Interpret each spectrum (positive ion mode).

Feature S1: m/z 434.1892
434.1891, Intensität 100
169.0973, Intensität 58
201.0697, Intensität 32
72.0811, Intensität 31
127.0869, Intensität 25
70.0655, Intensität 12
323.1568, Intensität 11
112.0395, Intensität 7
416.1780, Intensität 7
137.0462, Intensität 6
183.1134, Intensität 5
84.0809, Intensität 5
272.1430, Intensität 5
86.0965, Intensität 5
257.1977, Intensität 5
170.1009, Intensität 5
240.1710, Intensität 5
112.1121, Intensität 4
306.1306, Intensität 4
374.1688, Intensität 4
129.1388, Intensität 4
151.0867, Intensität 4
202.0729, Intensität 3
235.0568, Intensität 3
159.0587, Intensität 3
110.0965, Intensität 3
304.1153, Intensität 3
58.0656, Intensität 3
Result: Ion C17H32N5O4S2+, likely [M+H]+ of C17H31N5O4S2; structure open. Retention 0.4 min.
Annotated peaks: 58.0656: C3H8N+; 70.0655: C4H8N+; 72.0811: C4H10N+; 84.0809: C5H10N+; 86.0965: C5H12N+; 110.0965: C7H12N+; 112.0395: C5H6NO2+; 112.1121: C7H14N+; 127.0869: C6H11N2O+; 129.1388: C7H17N2+; 151.0867: C8H11N2O+; 159.0587: C6H11N2OS+; 169.0973: C8H13N2O2+; 183.1134: C9H15N2O2+; 235.0568: C8H15N2O2S2+ loss of C9H17N3O2; 240.1710: C12H22N3O2+ loss of C5H10N2O2S2; 257.1977: C12H25N4O2+ loss of C5H7NO2S2; 272.1430: C12H22N3O2S+ loss of C5H10N2O2S; 304.1153: C12H22N3O2S2+ loss of C5H10N2O2; 306.1306: C12H24N3O2S2+ loss of C5H8N2O2; 323.1568: C12H27N4O2S2+ loss of C5H5NO2; 374.1688: C15H28N5O2S2+ loss of C2H4O2; 416.1780: C17H30N5O3S2+ loss of H2O; 434.1891: C17H32N5O4S2+ precursor

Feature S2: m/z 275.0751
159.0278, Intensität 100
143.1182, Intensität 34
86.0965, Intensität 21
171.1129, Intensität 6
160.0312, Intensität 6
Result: [M+Na]+ of C10H12N4O4, probably Deoxyinosine, O=c1[nH]cnc2c1ncn2C1CC(O)C(CO)O1. Retention 0.4 min.
Annotated peaks: 159.0278: C5H4N4NaO+ loss of C5H8O3
Structure candidates for C10H12N4O4 [M+Na]+, most likely first: 0.75 Deoxyinosine, O=c1[nH]cnc2c1ncn2C1CC(O)C(CO)O1; 0.25 not listed

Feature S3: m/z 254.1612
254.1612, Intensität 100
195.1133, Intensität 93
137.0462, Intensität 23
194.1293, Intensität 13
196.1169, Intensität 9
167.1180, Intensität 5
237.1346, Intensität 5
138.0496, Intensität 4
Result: [M+H]+ of C11H19N5O2; a weak lead is Verpacamide A, NC(N)=NCCCC1NC(=O)C2CCCN2C1=O or something close to it. Retention 0.4 min.
Annotated peaks: 137.0462: C5H5N4O+ loss of C6H15NO; 167.1180: C9H15N2O+ loss of C2H5N3O; 194.1293: C10H16N3O+ loss of CH4N2O; 195.1133: C10H15N2O2+ loss of CH5N3; 237.1346: C11H17N4O2+ loss of NH3; 254.1612: C11H20N5O2+ precursor
Structure candidates for C11H19N5O2 [M+H]+, most likely first: 0.51 Verpacamide A, NC(N)=NCCCC1NC(=O)C2CCCN2C1=O; 0.49 not listed

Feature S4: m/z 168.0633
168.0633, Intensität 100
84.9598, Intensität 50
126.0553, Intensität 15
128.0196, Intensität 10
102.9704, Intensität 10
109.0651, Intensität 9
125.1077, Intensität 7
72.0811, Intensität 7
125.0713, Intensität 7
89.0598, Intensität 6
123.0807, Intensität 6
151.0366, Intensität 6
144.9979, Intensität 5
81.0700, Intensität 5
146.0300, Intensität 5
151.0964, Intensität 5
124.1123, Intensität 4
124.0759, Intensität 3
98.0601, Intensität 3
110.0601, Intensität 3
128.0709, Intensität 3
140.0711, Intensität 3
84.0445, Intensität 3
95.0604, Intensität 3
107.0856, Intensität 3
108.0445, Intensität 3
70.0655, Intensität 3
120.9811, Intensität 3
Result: Composition C6H11NNaO3+; not identified further. This ion alone may not settle the call. Retention 0.4 min.

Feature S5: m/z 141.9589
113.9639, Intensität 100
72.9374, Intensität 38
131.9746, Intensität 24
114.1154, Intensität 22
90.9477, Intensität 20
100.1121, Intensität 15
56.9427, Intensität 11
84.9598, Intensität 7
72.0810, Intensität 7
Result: Likely inorganic or metal-containing ion. Retention 0.4 min.

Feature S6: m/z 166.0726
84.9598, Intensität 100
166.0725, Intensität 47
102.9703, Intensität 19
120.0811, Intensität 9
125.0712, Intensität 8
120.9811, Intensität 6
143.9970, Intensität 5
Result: Best ion formula, uncertain: C6H8N5O+. This spectrum alone may not be enough to confirm it. Some main peaks are unassigned, so the spectrum may be mixed. Retention 0.5 min.

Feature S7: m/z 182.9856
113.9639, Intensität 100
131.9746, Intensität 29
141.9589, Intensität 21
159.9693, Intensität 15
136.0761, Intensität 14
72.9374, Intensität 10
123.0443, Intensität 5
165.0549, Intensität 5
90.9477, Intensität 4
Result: Likely inorganic or metal-containing ion. Retention 0.5 min.

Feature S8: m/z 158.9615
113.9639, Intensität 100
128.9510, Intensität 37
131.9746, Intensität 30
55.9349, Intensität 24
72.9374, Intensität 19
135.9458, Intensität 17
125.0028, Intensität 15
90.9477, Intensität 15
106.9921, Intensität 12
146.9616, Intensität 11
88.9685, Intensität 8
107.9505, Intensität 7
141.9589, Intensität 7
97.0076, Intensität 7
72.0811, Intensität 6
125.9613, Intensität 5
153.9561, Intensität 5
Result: Likely inorganic or metal-containing ion. Retention 0.5 min.

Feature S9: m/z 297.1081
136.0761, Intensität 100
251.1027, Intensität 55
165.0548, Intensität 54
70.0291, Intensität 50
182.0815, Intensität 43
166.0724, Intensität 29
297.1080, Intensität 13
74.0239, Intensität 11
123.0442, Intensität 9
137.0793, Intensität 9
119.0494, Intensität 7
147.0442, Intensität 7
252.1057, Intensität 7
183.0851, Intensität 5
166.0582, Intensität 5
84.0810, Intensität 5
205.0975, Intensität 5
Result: Tentatively NC(CC(=O)NC(Cc1ccc(O)cc1)C(=O)O)C(=O)O (C13H16N2O6, [M+H]+). Retention 0.5 min.
Annotated peaks: 70.0291: C3H4NO+; 74.0239: C2H4NO2+; 84.0810: C5H10N+; 119.0494: C8H7O+ loss of C5H10N2O5; 123.0442: C7H7O2+ loss of C6H10N2O4; 136.0761: C8H10NO+ loss of C5H7NO5; 147.0442: C9H7O2+ loss of C4H10N2O4; 165.0548: C9H9O3+ loss of C4H8N2O3; 182.0815: C9H12NO3+ loss of C4H5NO3; 205.0975: C11H13N2O2+ loss of C2H4O4; 251.1027: C12H15N2O4+ loss of CH2O2; 297.1080: C13H17N2O6+ precursor
Structure candidates for C13H16N2O6 [M+H]+, most likely first: 0.62 NC(CC(=O)NC(Cc1ccc(O)cc1)C(=O)O)C(=O)O; 0.09 Aspartyltyrosine, NC(CC(=O)O)C(=O)NC(Cc1ccc(O)cc1)C(=O)O; 0.29 not listed

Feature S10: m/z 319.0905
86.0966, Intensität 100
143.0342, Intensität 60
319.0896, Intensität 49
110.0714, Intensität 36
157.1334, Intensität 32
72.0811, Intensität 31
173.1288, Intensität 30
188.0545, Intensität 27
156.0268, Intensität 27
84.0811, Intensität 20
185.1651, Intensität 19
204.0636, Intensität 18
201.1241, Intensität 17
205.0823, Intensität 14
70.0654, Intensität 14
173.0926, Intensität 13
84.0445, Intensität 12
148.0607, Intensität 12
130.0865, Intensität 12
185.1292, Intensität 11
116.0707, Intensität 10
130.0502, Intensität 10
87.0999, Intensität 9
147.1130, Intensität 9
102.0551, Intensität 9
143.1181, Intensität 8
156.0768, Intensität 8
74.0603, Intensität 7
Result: Ion C13H16N2NaO6+, likely [M+Na]+ of C13H16N2O6; structure open. Retention 0.5 min.
Annotated peaks: 70.0654: C4H8N+; 72.0811: C4H10N+; 74.0603: C3H8NO+; 84.0445: C4H6NO+; 84.0811: C5H10N+; 86.0966: C5H12N+; 102.0551: C4H8NO2+; 116.0707: C5H10NO2+; 130.0502: C5H8NO3+ loss of C8H8NNaO3; 130.0865: C6H12NO2+ loss of C7H4NNaO4; 143.0342: C6H7O4+ loss of C7H9N2NaO2; 148.0607: C5H10NO4+ loss of C8H6NNaO2; 156.0268: C4H7NNaO4+ loss of C9H9NO2; 173.0926: C7H13N2O3+ loss of C6H3NaO3; 204.0636: C9H11NNaO3+ loss of C4H5NO3; 205.0823: C7H13N2O5+ loss of C6H3NaO; 319.0896: C13H16N2NaO6+ precursor

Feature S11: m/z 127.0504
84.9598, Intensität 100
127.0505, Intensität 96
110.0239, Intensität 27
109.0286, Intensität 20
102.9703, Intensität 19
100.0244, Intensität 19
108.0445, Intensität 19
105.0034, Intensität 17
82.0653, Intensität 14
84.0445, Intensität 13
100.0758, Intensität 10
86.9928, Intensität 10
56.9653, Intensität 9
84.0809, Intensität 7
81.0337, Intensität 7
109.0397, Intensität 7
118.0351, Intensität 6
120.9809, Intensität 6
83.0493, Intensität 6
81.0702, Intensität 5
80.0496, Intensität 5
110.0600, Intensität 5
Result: Ion C5H7N2O2+, likely [M+H]+ of C5H6N2O2; structure open. Retention 0.5 min.

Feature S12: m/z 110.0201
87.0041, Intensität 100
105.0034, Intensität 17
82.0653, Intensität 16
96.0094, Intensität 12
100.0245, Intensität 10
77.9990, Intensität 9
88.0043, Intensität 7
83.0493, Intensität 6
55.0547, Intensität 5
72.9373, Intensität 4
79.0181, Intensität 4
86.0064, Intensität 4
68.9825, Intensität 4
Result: Likely magnesium adduct ion: MgC2H4N3O+. Retention 0.5 min.

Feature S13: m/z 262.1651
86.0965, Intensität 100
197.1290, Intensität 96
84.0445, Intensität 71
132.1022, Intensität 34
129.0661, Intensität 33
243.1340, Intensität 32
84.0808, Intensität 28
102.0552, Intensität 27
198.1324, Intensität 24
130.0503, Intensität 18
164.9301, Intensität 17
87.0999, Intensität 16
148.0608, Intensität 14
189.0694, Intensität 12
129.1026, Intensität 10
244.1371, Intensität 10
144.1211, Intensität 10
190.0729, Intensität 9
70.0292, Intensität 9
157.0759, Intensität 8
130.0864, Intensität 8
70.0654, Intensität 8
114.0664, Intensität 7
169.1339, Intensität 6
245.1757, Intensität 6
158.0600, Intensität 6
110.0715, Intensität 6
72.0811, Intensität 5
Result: Composition C12H24NO5+; not identified further. A better scan would help confirm this. Retention 0.6 min.

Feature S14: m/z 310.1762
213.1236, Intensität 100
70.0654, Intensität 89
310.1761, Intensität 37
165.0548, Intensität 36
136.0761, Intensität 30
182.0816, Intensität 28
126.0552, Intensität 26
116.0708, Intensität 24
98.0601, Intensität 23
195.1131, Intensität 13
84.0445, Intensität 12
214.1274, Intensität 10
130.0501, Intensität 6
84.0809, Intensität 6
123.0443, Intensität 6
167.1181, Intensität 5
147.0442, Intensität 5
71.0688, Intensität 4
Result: Likely Pro-Pro-Pro, O=C(O)C1CCCN1C(=O)C1CCCN1C(=O)C1CCCN1 or a close isomer (C15H23N3O4, [M+H]+). Class: Polypeptides. Retention 0.6 min.
Annotated peaks: 70.0654: C4H8N+; 84.0445: C4H6NO+; 84.0809: C5H10N+; 98.0601: C5H8NO+; 116.0708: C5H10NO2+ loss of C10H14N2O2; 123.0443: C7H7O2+ loss of C8H17N3O2; 126.0552: C6H8NO2+ loss of C9H16N2O2; 130.0501: C5H8NO3+ loss of C10H16N2O; 136.0761: C8H10NO+ loss of C7H14N2O3; 147.0442: C9H7O2+ loss of C6H17N3O2; 165.0548: C9H9O3+ loss of C6H15N3O; 167.1181: C9H15N2O+ loss of C6H9NO3; 182.0816: C9H12NO3+ loss of C6H12N2O; 195.1131: C10H15N2O2+ loss of C5H9NO2; 213.1236: C10H17N2O3+ loss of C5H7NO; 310.1761: C15H24N3O4+ precursor
Structure candidates for C15H23N3O4 [M+H]+, most likely first: 0.74 Pro-Pro-Pro, O=C(O)C1CCCN1C(=O)C1CCCN1C(=O)C1CCCN1; 0.26 not listed

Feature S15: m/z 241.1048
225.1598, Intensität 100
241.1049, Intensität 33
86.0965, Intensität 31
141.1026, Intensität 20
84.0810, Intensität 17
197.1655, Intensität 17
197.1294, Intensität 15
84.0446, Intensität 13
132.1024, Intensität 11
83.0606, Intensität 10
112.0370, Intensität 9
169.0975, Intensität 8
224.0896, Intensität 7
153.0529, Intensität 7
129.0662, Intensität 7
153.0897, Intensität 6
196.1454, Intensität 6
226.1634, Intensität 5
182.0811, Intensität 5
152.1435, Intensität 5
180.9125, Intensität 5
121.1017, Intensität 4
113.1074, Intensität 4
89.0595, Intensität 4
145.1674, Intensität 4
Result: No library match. No formula scored well. By mass alone: 169.0975 C8H13N2O2+, 132.1024 C6H14NO2+, 86.0965 C5H12N+, 84.0810 C5H10N+, 84.0446 C4H6NO+, 83.0606 C4H7N2+. Possible markers: 86.0965 (leucine or isoleucine immonium), 84.0810 (lysine or pipecolate immonium). Retention 0.6 min.

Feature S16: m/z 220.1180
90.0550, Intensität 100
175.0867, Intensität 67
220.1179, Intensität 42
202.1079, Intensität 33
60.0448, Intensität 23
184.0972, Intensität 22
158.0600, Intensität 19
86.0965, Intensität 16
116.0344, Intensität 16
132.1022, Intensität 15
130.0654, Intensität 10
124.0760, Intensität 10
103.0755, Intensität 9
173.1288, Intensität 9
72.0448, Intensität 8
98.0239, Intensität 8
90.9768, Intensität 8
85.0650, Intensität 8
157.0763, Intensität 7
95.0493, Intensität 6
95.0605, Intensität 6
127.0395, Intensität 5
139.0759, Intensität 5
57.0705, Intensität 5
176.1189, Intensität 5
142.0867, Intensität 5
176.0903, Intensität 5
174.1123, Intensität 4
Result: [M+H]+ of C9H17NO5, probably pantothenic acid, CC(C)(CO)C(O)C(=O)NCCC(=O)O. Retention 0.6 min.
Annotated peaks: 57.0705: C4H9+ loss of C5H9NO5; 60.0448: C2H6NO+ loss of C7H12O4; 72.0448: C3H6NO+ loss of C6H12O4; 85.0650: C5H9O+ loss of C4H9NO4; 86.0965: C5H12N+ loss of C4H6O5; 90.0550: C3H8NO2+ loss of C6H10O3; 95.0493: C6H7O+ loss of C3H11NO4; 98.0239: C4H4NO2+ loss of C5H14O3; 103.0755: C5H11O2+ (*C(O)C(C)(C)CO); 116.0344: C4H6NO3+ (*C(=O)NCCC(=O)O); 124.0760: C7H10NO+ loss of C2H8O4; 127.0395: C6H7O3+ loss of C3H11NO2; 130.0654: C9H8N+ loss of H10O5; 132.1022: C6H14NO2+ loss of C3H4O3; 139.0759: C8H11O2+ loss of CH7NO3; 142.0867: C7H12NO2+ loss of C2H6O3; 174.1123: C8H16NO3+ loss of CH2O2; 184.0972: C9H14NO3+ loss of 2 H2O; 202.1079: C9H16NO4+ loss of H2O; 220.1179: C9H18NO5+ precursor
Structure candidates for C9H17NO5 [M+H]+, most likely first: 0.84 pantothenic acid, CC(C)(CO)C(O)C(=O)NCCC(=O)O; 0.16 not listed

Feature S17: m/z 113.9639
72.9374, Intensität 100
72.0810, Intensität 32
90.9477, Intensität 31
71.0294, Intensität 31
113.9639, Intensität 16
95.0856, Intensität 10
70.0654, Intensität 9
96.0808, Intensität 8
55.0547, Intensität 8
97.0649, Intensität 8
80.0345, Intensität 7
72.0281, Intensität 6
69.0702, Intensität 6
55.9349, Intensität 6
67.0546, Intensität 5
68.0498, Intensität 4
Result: Likely iron adduct ion: FeC2H4NO+. Retention 0.6 min.

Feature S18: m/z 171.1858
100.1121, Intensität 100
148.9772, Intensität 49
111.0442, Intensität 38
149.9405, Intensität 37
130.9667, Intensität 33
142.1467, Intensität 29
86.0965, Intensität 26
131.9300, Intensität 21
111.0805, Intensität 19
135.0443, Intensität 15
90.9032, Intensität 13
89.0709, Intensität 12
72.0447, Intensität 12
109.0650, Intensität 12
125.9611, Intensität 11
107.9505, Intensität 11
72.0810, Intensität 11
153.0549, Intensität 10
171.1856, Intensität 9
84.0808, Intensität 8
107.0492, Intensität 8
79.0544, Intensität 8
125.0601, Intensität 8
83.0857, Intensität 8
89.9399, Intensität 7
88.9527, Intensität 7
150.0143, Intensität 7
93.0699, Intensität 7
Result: Composition C10H23N2+; not identified further. A better scan would help confirm this. Some main peaks are unassigned, so the spectrum may be mixed. Retention 0.6 min.

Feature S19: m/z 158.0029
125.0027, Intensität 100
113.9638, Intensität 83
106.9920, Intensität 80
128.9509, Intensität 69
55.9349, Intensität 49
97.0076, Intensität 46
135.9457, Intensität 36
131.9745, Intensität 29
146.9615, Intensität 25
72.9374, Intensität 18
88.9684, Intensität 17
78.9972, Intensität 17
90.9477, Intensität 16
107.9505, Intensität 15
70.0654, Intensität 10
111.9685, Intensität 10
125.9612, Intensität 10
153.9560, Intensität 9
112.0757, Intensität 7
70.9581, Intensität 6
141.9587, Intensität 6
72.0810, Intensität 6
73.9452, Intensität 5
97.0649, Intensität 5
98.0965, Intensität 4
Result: Likely iron adduct ion: FeC5H10O2+. A better scan would help confirm this. Retention 0.6 min.

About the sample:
Source: Mus musculus
Mass spectrometer: Q Exactive
Study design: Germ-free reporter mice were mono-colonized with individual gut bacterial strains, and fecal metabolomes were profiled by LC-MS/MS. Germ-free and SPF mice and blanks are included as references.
Treatment: mono-colonized with Lachnospiraceae sp
Material: feces
Project: Mono-Colonized GF Reporter Mice
Keywords: Germ-free, Mouse
